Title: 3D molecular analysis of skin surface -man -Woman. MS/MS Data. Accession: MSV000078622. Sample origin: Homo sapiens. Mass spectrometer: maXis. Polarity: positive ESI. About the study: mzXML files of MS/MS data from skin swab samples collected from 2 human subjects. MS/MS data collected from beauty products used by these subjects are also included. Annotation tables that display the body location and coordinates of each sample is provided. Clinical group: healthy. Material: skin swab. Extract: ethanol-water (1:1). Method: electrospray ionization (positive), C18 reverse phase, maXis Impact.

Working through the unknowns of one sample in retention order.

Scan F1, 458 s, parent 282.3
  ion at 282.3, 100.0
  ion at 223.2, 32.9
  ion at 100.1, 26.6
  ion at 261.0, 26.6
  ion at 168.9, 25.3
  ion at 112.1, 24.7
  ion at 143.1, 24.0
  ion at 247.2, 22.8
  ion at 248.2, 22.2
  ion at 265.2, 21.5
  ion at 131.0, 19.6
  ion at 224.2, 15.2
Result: Best ion formula, uncertain: C18H36NO+. A better scan would help confirm this. Confidence 0.79.

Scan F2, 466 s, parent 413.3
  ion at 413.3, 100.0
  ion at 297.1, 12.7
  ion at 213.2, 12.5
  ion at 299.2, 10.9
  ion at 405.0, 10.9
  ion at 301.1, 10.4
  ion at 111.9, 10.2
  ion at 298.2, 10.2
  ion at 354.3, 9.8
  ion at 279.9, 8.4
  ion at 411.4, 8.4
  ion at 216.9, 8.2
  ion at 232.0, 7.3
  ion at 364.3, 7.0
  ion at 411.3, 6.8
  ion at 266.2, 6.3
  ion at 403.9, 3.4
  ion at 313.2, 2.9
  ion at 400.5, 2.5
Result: Best ion formula, uncertain: C22H46NaO5+. This ion alone may not settle the call.

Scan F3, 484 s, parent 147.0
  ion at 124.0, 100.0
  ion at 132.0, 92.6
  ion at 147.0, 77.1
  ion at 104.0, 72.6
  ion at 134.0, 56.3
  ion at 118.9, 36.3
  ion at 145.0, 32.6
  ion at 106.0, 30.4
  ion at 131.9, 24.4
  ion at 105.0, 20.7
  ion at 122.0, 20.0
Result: Likely inorganic or metal-containing ion. Confidence 0.80.

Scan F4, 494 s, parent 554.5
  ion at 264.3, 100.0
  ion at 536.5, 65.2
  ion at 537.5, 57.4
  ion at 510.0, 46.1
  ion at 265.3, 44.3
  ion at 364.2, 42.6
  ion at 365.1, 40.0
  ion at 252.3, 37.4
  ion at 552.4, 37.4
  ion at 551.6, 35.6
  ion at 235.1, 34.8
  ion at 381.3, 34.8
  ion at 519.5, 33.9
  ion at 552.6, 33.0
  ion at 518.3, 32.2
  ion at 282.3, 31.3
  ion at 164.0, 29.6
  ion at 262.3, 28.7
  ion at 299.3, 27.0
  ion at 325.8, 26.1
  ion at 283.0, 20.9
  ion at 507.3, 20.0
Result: Best ion formula, uncertain: C34H68NO4+.
